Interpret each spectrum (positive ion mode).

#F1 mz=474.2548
[427.2600]=7,[411.1649]=7,[293.1151]=7,[287.1422]=10,[286.1399]=37 (C12H20N3O5+),[283.0853]=7,[255.0844]=9 (C12H15O6+),[237.0915]=8 (C16H13O2+),[230.1188]=10,[229.1176]=45 (C10H17N2O4+)
[223.1066]=7 (C11H15N2O3+),[223.0635]=7,[221.1277]=6 (C12H17N2O2+),[202.1253]=18,[201.1231]=100 (C9H17N2O3+),[173.1236]=6,[164.1035]=7,[157.0956]=25,[156.1036]=9,[156.0748]=6
[136.0747]=10 (C8H10NO+),[129.1017]=27 (C6H13N2O+)
Assignment: Ion C20H36N5O8+, likely [M+H]+ of C20H35N5O8; structure open. A better scan would help confirm this. It comes off at 159 s.

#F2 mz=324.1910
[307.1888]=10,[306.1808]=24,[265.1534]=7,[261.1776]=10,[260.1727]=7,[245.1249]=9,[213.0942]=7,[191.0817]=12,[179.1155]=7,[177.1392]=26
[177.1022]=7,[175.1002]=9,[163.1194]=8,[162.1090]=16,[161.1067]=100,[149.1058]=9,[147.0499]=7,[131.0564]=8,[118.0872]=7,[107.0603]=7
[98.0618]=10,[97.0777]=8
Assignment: Losses from the precursor: H2O to 306.1808. Ranked ion formulas (unconfirmed): C16H26N3O4+ 0.85. Top candidate: [M+H]+ of C16H25N3O4. Assuming C16H26N3O4+: peaks explained: 306.1808 C16H24N3O3+, 265.1534 C14H21N2O3+, 191.0817 C10H11N2O2+, 177.1392 C11H17N2+, 177.1022 C10H13N2O+, 161.1067 C10H13N2+, 149.1058 C9H13N2+, 107.0603 C6H7N2+. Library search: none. It comes off at 175 s.

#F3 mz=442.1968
[414.2038]=46 (C22H28N3O5+ (loss of CO)),[369.1758]=13,[316.1342]=24,[315.1320]=100 (C17H19N2O4+),[298.1059]=19 (C17H16NO4+),[270.1310]=21,[269.1273]=80 (C16H17N2O2+),[254.1179]=51 (C16H16NO2+),[237.0862]=17 (C11H13N2O4+),[225.0910]=13 (C15H13O2+)
[223.0710]=14 (C10H11N2O4+),[213.0886]=13 (C12H11N3O+•),[183.1132]=23 (C9H15N2O2+),[176.0724]=14,[170.0590]=13 (C11H8NO+),[156.0774]=22,[136.0740]=13,[130.0779]=13 (C10H10+•),[120.0822]=13,[119.0741]=27
[118.0641]=23 (C8H8N+),[110.0697]=20
Assignment: Tentative composition C23H28N3O6+. It comes off at 169 s.

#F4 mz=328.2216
[268.1266]=9,[242.1415]=10,[226.1572]=13,[225.0576]=12,[216.1395]=12,[215.1392]=100 (C10H19N2O3+),[195.1097]=10,[179.1060]=17 (C11H15O2+),[177.1022]=15 (C10H13N2O+),[172.0712]=10 (C6H10N3O3+)
[169.1351]=11,[165.0521]=11 (C7H7N3O2+•),[161.0754]=10,[137.0750]=13,[136.0756]=37 (C8H10NO+),[136.0428]=12,[135.1160]=17 (C10H15+),[129.1036]=11,[121.0825]=17,[119.0502]=20
[110.0703]=15 (C5H8N3+),[82.0431]=9
Assignment: Ion C16H30N3O4+, likely [M+H]+ of C16H29N3O4; structure open. A better scan would help confirm this. It comes off at 178 s.
Candidates for C16H29N3O4 [M+H]+, with the chance of each: Ile-Pro-Val, CCC(C)C(N)C(=O)N1CCCC1C(=O)NC(C(=O)O)C(C)C 0.35; Leu-Pro-Val, CC(C)CC(N)C(=O)N1CCCC1C(=O)NC(C(=O)O)C(C)C 0.04; not listed 0.61

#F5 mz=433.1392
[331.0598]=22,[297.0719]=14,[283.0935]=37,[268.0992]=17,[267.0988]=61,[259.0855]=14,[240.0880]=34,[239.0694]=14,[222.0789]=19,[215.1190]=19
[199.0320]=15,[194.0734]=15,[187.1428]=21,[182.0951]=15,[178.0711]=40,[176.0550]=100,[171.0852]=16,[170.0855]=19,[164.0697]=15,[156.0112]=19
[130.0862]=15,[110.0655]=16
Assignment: Formula: undetermined. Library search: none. It comes off at 145 s.

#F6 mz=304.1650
[259.1438]=6 (C15H19N2O2+ (loss of CH3NO)),[205.0989]=7,[202.0865]=5 (C12H12NO2+),[189.0716]=7,[188.0699]=36 (C11H10NO2+),[171.0610]=5,[170.0593]=29 (C11H8NO+),[163.1207]=5,[160.0938]=9,[159.1163]=7 (C12H15+)
[159.0913]=100 (C10H11N2+),[146.0580]=26,[144.0800]=37 (C10H10N+),[143.0712]=5,[142.0652]=19 (C10H8N+),[133.0828]=9,[132.0809]=38 (C9H10N+),[131.0857]=5 (C10H11+),[130.0649]=28 (C9H8N+),[118.0647]=7 (C8H8N+)
[117.0605]=8,[107.0511]=5
Assignment: Tentatively tryptophylvaline, CC(C)C(NC(=O)C(N)Cc1c[nH]c2ccccc12)C(=O)O or a related isomer (C16H21N3O3, [M+H]+). Class: Carboxylic acids and derivatives. It comes off at 174 s.
Candidates for C16H21N3O3 [M+H]+, with the chance of each: tryptophylvaline, CC(C)C(NC(=O)C(N)Cc1c[nH]c2ccccc12)C(=O)O 0.69; not listed 0.31

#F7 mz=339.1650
[339.1693]=11,[323.1413]=19,[322.1392]=100 (C15H20N3O5+ (loss of NH3)),[304.1255]=10,[297.1646]=7,[296.1586]=37 (C14H22N3O4+ (loss of HNCO)),[278.1481]=31 (C14H20N3O3+ (loss of CH3NO2)),[274.1214]=7,[238.1372]=8,[193.1313]=7
[188.0808]=57 (C10H10N3O+),[177.1033]=7,[166.0832]=8,[164.0730]=7,[162.1017]=22 (C9H12N3+),[161.0935]=9,[147.0929]=7,[144.0992]=12,[120.0815]=9 (C8H10N+),[117.0560]=7
[110.0709]=8 (C5H8N3+),[98.0970]=9 (C6H12N+)
Assignment: Tentative composition C15H23N4O5+. A better scan would help confirm this. It comes off at 172 s.

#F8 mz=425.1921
[407.1803]=20 (C20H27N2O7+ (loss of H2O)),[389.1706]=44 (C20H25N2O6+ (loss of 2 H2O)),[357.1889]=20 (C18H29O7+ (loss of C2N2O)),[341.1504]=48 (C19H21N2O4+ (loss of CH8O4)),[295.1949]=20,[282.1111]=21 (C17H16NO3+),[265.1217]=21 (C18H17O2+),[264.1232]=100 (C14H18NO4+),[263.1369]=26 (C14H19N2O3+),[231.0313]=22
[229.1160]=21 (C10H17N2O4+),[206.1358]=22,[204.0947]=22,[201.1229]=21 (C9H17N2O3+),[198.0900]=35 (C13H12NO+),[194.0843]=22 (C13H10N2+•),[191.1037]=21,[186.0983]=23,[136.0746]=19 (C8H10NO+),[129.1016]=22 (C6H13N2O+)
[120.0806]=39 (C8H10N+),[116.0722]=22
Assignment: Ion C20H29N2O8+, likely [M+H]+ of C20H28N2O8; structure open. Class: Carboxylic acids and derivatives. A better scan would help confirm this. It comes off at 181 s.
Candidates for C20H28N2O8 [M+H]+, with the chance of each: O=C(CNC(Cc1ccccc1)C(=O)N1CCCC1C(=O)O)C(O)C(O)C(O)CO (in silico) 0.17; O=C(O)C1CCCN1C(=O)C(Cc1ccccc1)NCC1(O)OC(CO)C(O)C1O (in silico) 0.04; not listed 0.79

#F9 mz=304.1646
[287.1403]=7,[266.0896]=10,[238.0946]=16,[203.0805]=7 (C11H11N2O2+),[188.0701]=28 (C11H10NO2+),[170.0588]=20 (C11H8NO+),[160.0938]=15,[159.0909]=100 (C10H11N2+),[149.0947]=14,[146.0594]=16 (C9H8NO+)
[144.0802]=37 (C10H10N+),[143.0737]=13,[142.0651]=20 (C10H8N+),[133.0844]=10,[132.0794]=45 (C9H10N+),[131.0868]=9,[130.0642]=27 (C9H8N+),[123.0766]=8 (C3H11N2O3+),[118.0629]=8,[117.0595]=9
[115.0539]=13 (C9H7+),[105.0702]=9 (C8H9+)
Assignment: Tentatively tryptophylvaline, CC(C)C(NC(=O)C(N)Cc1c[nH]c2ccccc12)C(=O)O or a related isomer (C16H21N3O3, [M+H]+). Class: Carboxylic acids and derivatives. It comes off at 170 s.
Candidates for C16H21N3O3 [M+H]+, with the chance of each: tryptophylvaline, CC(C)C(NC(=O)C(N)Cc1c[nH]c2ccccc12)C(=O)O 0.68; not listed 0.32

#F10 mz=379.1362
[379.1342]=11 (precursor),[300.0833]=9,[287.0923]=15,[286.0935]=52 (C13H12N5O3+ (loss of C2H7NO3)),[268.0805]=7,[258.0987]=12 (C12H12N5O2+),[246.0951]=22,[244.0809]=9,[242.1060]=13,[241.0864]=8
[240.0868]=20,[230.1028]=27,[218.1012]=11 (C9H16NO5+),[217.0914]=19,[216.0882]=100 (C10H10N5O+),[204.0900]=10,[200.1337]=10,[197.0321]=8,[164.1069]=8 (C10H14NO+),[136.0763]=11 (C8H10NO+)
[135.0946]=8,[110.0572]=11 (C4H6N4+•)
Assignment: Ion C15H19N6O6+, likely [M+H]+ of C15H18N6O6; structure open. A better scan would help confirm this. It comes off at 147 s.
Candidates for C15H18N6O6 [M+H]+, with the chance of each: COC(=O)NC(C(=O)O)C(O)Cc1c(C)nc2n(C)c3nc[nH]c3c(=O)n12 (in silico) 0.18; not listed 0.82

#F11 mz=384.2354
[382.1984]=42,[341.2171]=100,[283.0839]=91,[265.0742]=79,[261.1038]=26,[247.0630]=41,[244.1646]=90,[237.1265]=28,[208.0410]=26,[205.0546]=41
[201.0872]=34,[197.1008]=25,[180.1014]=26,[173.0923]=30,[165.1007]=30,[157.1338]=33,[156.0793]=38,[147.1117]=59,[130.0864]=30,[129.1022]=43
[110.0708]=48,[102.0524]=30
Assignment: Small ions: 157.1338 C8H17N2O+, 147.1117 C6H15N2O2+, 130.0864 C6H12NO2+. Formula: undetermined. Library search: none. It comes off at 169 s.

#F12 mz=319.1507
[319.1511]=16 (precursor),[304.1646]=13,[302.1230]=33 (C14H16N5O3+ (loss of NH3)),[284.1137]=39 (C14H14N5O2+ (loss of H2O + NH3)),[278.1316]=15,[277.1291]=100 (C13H17N4O3+ (loss of CH2N2)),[260.1206]=9,[259.1177]=41 (C13H15N4O2+ (loss of CH4N2O)),[257.1030]=10 (C13H13N4O2+ (loss of CH6N2O)),[246.0807]=9
[242.0917]=13 (C13H12N3O2+ (loss of CH7N3O)),[233.1360]=25,[231.0757]=39 (C12H11N2O3+ (loss of C2H8N4)),[188.0708]=17 (C11H10NO2+),[187.0843]=9,[161.1068]=23 (C10H13N2+),[151.0608]=9 (C6H7N4O+),[150.0887]=9,[150.0565]=10,[146.0576]=8
[132.0452]=13,[126.0657]=9 (C5H8N3O+)
Assignment: Tentative composition C14H19N6O3+. A better scan would help confirm this. It comes off at 144 s.

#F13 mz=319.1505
[319.1500]=16 (precursor),[303.1257]=8,[302.1241]=30 (C14H16N5O3+ (loss of NH3)),[285.1137]=6,[284.1129]=26 (C14H14N5O2+ (loss of H2O + NH3)),[278.1317]=24,[277.1289]=100 (C13H17N4O3+ (loss of CH2N2)),[259.1173]=41 (C13H15N4O2+ (loss of CH4N2O)),[257.1027]=7 (C13H13N4O2+ (loss of CH6N2O)),[233.1396]=11 (C12H17N4O+ (loss of C2H2N2O2))
[231.0767]=35 (C12H11N2O3+ (loss of C2H8N4)),[202.0966]=8 (C11H12N3O+),[187.0867]=9 (C11H11N2O+),[173.1295]=6,[161.1071]=7 (C10H13N2+),[151.0603]=12 (C6H7N4O+),[150.0542]=7 (C8H8NO2+),[134.0604]=6 (C8H8NO+),[132.0452]=7,[126.0653]=8 (C5H8N3O+)
[111.0554]=7 (C5H7N2O+),[110.0703]=7 (C5H8N3+)
Assignment: Tentative composition C14H19N6O3+. A better scan would help confirm this. It comes off at 146 s.

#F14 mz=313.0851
[270.1185]=12,[223.1103]=9,[208.0416]=55 (C10H10NO2S+),[199.1111]=9,[197.1075]=11,[183.0487]=12,[182.9530]=13,[182.0453]=11 (C8H8NO4+),[182.0240]=18,[170.0553]=10
[167.0341]=19,[166.0322]=72 (C8H8NOS+),[162.0197]=14,[152.0740]=9,[150.0924]=16,[150.0551]=10 (C8H8NO2+),[146.0848]=9,[140.0158]=100 (C6H6NOS+),[139.0391]=11 (C7H7O3+),[137.0936]=13
[133.0647]=9 (C9H9O+),[111.0877]=11
Assignment: Tentatively Acetaminophen mercapturate, CC(=O)Nc1ccc(O)c(SCC(NC(C)=O)C(=O)O)c1 (C13H16N2O5S, [M+H]+). It comes off at 136 s.
Candidates for C13H16N2O5S [M+H]+, with the chance of each: Acetaminophen mercapturate, CC(=O)Nc1ccc(O)c(SCC(NC(C)=O)C(=O)O)c1 0.68; not listed 0.32

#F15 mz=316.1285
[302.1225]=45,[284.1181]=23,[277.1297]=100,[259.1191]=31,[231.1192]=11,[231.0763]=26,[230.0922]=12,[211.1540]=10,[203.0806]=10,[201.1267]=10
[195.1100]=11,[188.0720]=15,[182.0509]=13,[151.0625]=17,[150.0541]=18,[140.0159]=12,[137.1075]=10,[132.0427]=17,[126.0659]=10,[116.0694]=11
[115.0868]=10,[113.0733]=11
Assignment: Tentative composition C16H18N3O4+. It comes off at 143 s.

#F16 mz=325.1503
[325.1497]=16 (precursor),[182.0886]=9,[181.0860]=100 (C10H13O3+),[148.0518]=12 (C9H8O2+•),[143.0565]=8 (C4H7N4O2+),[137.0597]=5 (C8H9O2+)
Assignment: Ion C14H21N4O5+, likely [M+H]+ of C14H20N4O5; structure open. It comes off at 156 s.

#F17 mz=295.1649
[284.1379]=4,[235.1379]=7,[229.1368]=5,[217.1326]=5 (C13H17N2O+ (loss of C2H6O3)),[189.1359]=5,[175.0906]=4,[170.0641]=4,[167.0514]=5,[165.0591]=5,[150.0753]=6 (C5H12NO4+)
[148.0518]=6,[137.0826]=9,[136.0756]=100 (C8H10NO+),[134.0599]=6 (C8H8NO+),[121.0647]=5 (C8H9O+),[120.0799]=6 (C8H10N+),[119.0484]=32 (C8H7O+),[118.0645]=5 (C8H8N+),[92.0553]=5,[91.0539]=28 (C7H7+)
Assignment: Tentatively H-Tyr-Leu-OH, CC(C)CC(NC(=O)C(N)Cc1ccc(O)cc1)C(=O)O or a related isomer (C15H22N2O4, [M+H]+). Class: Carboxylic acids and derivatives. It comes off at 140 s.
Candidates for C15H22N2O4 [M+H]+, with the chance of each: 2-(6-aminohexanoylamino)-3-(4-hydroxyphenyl)propanoic acid, NCCCCCC(=O)NC(Cc1ccc(O)cc1)C(=O)O 0.07; H-Leu-Tyr-OH, CC(C)CC(N)C(=O)NC(Cc1ccc(O)cc1)C(=O)O 0.06; H-Tyr-Leu-OH, CC(C)CC(NC(=O)C(N)Cc1ccc(O)cc1)C(=O)O 0.05; H-Tyr-Ile-OH, CCC(C)C(NC(=O)C(N)Cc1ccc(O)cc1)C(=O)O 0.03; not listed 0.79

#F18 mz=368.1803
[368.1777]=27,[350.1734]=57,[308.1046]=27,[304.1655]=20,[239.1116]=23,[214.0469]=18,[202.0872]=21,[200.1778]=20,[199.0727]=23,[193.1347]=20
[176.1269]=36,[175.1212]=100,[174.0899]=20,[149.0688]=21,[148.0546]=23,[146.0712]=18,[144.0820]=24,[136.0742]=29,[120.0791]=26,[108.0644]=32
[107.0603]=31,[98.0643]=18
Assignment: Small ions: 108.0644 C3H10NO3+. Formula: undetermined. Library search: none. It comes off at 140 s.

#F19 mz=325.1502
[325.1486]=17 (precursor),[255.1344]=5 (C12H19N2O4+ (loss of C2H2N2O)),[206.0816]=8 (C11H12NO3+),[195.1159]=4,[192.1012]=12 (C11H14NO2+),[182.0902]=26,[181.0846]=100 (C10H13O3+),[178.0831]=4,[152.0723]=4,[148.0511]=17
[143.0534]=6,[138.0651]=8 (C6H8N3O+),[136.0515]=4,[132.0822]=6,[130.0852]=5 (C6H12NO2+),[123.0832]=5
Assignment: Tentative composition C14H21N4O5+. A better scan would help confirm this. It comes off at 149 s.

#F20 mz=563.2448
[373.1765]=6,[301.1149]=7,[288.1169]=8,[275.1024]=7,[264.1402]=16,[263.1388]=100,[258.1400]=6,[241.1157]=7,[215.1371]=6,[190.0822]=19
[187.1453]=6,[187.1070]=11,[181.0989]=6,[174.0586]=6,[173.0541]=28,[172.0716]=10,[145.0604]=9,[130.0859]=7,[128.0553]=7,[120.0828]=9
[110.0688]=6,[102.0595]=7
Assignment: Small ions: 173.0541 C6H9N2O4+. Formula: undetermined. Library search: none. It comes off at 178 s.

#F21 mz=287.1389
[275.1151]=14,[261.0977]=13,[250.0964]=19,[230.1141]=23,[229.1047]=12,[223.1059]=11,[222.1013]=30,[216.1016]=25 (C13H14NO2+ (loss of C3H5NO)),[210.0928]=10,[207.0901]=13 (C14H11N2+ (loss of C2H8O3))
[199.0739]=31 (C13H11O2+ (loss of C3H8N2O)),[195.0913]=13 (C13H11N2+ (loss of C3H8O3)),[180.0806]=18 (C13H10N+),[171.0974]=11,[170.0960]=100 (C12H12N+),[168.0819]=14,[167.0717]=11 (C12H9N+•),[156.0766]=11,[146.0603]=13 (C9H8NO+),[144.0783]=10
[130.0657]=14 (C9H8N+),[123.0663]=10
Assignment: Ion C16H19N2O3+, likely [M+H]+ of C16H18N2O3; structure open. It comes off at 172 s.

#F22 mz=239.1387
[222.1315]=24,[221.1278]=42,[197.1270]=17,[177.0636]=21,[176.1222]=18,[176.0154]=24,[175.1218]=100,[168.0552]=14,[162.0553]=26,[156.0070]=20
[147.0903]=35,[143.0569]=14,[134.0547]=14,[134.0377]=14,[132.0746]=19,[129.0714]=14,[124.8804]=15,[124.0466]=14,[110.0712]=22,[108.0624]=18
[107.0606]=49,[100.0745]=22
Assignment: Ion C12H19N2O3+, likely [M+H]+ of C12H18N2O3; structure open. It comes off at 161 s.

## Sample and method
Organisms in the study include: Homo sapiens, Rattus norvegicus
Acquired on: maXis
Preparation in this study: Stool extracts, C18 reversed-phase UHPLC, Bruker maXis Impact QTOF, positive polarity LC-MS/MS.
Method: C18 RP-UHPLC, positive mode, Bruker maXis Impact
Material: stool
Project: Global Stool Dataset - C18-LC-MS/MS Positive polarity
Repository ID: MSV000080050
